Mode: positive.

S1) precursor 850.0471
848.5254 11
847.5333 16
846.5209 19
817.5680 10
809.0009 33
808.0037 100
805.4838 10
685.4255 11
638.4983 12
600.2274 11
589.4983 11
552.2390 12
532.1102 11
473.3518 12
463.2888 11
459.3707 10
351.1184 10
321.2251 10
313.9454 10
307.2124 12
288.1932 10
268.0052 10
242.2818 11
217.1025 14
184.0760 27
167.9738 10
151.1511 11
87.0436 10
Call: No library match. Formula: undetermined. Mass differences fit C3H6 to 808.0037. By mass alone: 87.0436 C4H7O2+. It comes off at 9.6 min.

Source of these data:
Source given for the study: Homo sapiens
MS platform: maXis
Preparation in this study: Isolates cultured in artificial sputum medium in multiwell plates, extracted and analysed by LC-MS/MS on a maXis qTOF.
Material: culture
Medium: artificial sputum medium
Title: CF Strains ASM Media
